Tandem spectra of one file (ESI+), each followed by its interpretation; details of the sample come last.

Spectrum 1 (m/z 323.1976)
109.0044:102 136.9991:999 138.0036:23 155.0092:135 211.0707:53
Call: Likely butyl 3-dibutoxyphosphorylpropanoate, CCCCOC(=O)CCP(=O)(OCCCC)OCCCC (C15H31O5P, [M+H]+). Estimated probability 0.72. Retention time: 6.4 min.
Structure candidates for C15H31O5P [M+H]+, most likely first: butyl 3-dibutoxyphosphorylpropanoate, CCCCOC(=O)CCP(=O)(OCCCC)OCCCC, p=72%; other, p=28%
Annotated peaks: 109.0044 C2H6O3P+; 136.9991 C3H6O4P+; 155.0092 C3H8O5P+; 211.0707 C7H16O5P+

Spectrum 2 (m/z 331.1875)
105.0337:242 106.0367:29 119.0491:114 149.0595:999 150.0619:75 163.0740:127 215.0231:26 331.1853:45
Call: Tentatively 2-(2-heptoxyethoxy)ethyl benzoate, CCCCCCCOCCOCCOC(=O)c1ccccc1 (C18H28O4, [M+Na]+). A better scan would help confirm this. Estimated probability 0.52. Retention time: 6.4 min.
Structure candidates for C18H28O4 [M+Na]+, most likely first: 2-(2-heptoxyethoxy)ethyl benzoate, CCCCCCCOCCOCCOC(=O)c1ccccc1, p=52%; other, p=48%
Annotated peaks: 105.0337 C7H5O+; 119.0491 C8H7O+; 149.0595 C9H9O2+; 331.1853 precursor

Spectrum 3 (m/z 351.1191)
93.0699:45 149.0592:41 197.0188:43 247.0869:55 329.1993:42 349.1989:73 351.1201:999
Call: Ion formula probably C21H19O5+. A better scan would help confirm this. Retention time: 6.4 min.

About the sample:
Organism or sample type: Homo sapiens
Mass spectrometer: maXis
Preparation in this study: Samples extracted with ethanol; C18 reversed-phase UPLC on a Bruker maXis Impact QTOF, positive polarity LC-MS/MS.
Run details: method: C18 RP-UPLC maXis Impact positive mode; clinical group: healthy late preterm infant; material: oral cavity swab
